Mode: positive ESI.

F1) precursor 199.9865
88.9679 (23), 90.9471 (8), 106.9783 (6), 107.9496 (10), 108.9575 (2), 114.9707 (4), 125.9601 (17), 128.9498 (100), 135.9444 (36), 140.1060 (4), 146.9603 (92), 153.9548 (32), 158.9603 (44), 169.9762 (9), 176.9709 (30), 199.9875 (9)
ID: Reads as inorganic or metal-containing ion. It comes off at 1.1 min.

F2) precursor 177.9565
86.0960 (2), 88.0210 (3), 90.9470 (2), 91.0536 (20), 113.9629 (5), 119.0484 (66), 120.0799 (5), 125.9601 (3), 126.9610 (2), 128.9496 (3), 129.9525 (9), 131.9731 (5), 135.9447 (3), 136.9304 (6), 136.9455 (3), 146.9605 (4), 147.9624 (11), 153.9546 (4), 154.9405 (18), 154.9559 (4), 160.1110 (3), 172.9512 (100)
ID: Reads as inorganic or metal-containing ion. It comes off at 1.0 min.

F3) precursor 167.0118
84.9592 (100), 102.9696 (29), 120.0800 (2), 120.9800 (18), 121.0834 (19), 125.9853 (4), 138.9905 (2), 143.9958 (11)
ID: Reads as inorganic or metal-containing ion. It comes off at 1.1 min.

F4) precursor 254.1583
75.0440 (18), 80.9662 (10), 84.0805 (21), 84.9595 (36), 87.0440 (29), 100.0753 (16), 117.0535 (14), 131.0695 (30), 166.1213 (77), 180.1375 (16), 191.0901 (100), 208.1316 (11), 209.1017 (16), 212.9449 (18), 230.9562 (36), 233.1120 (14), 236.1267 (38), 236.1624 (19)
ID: Composition C10H24NO6+; not identified further. A better scan would help confirm this. It comes off at 1.1 min.

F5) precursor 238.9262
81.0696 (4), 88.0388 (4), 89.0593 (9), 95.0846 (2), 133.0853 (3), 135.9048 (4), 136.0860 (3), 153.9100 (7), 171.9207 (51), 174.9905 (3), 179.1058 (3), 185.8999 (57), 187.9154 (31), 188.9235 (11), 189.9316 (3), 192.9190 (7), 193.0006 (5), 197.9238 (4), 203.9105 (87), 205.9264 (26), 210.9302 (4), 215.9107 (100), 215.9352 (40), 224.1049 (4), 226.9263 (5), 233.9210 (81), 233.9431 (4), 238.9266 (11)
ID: Reads as inorganic or metal-containing ion. It comes off at 1.1 min.

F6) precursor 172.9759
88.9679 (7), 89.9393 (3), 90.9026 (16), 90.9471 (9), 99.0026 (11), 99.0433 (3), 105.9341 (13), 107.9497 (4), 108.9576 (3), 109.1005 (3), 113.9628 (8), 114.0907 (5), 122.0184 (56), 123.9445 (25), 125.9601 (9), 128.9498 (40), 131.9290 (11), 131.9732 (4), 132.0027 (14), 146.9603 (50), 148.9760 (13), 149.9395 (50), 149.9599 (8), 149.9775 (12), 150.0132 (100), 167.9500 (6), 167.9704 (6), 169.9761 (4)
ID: Reads as inorganic or metal-containing ion. It comes off at 1.1 min.

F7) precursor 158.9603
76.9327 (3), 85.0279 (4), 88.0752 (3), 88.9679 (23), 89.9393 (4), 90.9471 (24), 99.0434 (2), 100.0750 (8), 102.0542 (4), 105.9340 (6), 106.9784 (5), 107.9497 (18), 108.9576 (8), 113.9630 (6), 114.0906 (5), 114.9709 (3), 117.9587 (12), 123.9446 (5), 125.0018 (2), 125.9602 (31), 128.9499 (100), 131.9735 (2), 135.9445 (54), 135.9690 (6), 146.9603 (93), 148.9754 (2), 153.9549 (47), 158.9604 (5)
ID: Reads as inorganic or metal-containing ion. It comes off at 1.0 min.

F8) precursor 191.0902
75.0438 (100, C3H7O2+), 83.0487 (4), 87.0436 (13, C4H7O2+), 88.9680 (3), 90.9470 (3), 101.0592 (3), 105.9340 (4), 105.9623 (43), 113.9632 (4), 117.0538 (3), 123.9445 (6), 125.9601 (2), 128.9499 (21), 131.0694 (23, C6H11O3+), 131.9739 (2), 135.1160 (2), 139.9812 (3), 146.9606 (22), 148.9756 (3), 149.0799 (6, C6H13O4+), 149.9393 (4), 149.9518 (10), 149.9606 (4), 167.9624 (10), 167.9748 (4), 169.9759 (2), 172.9514 (8), 191.0912 (7, precursor)
ID: Ion formula probably C8H15O5+. It comes off at 1.1 min.

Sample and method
Source given for the study: environmental samples
Instrument: Q Exactive
Time: time point A
Bloom: 2
Material: sea spray aerosol
Setting: BEAST 2018 mesocosm experiment
Title: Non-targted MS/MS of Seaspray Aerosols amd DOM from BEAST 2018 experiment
Tags: DOM, Seaspray, Aerosol
MassIVE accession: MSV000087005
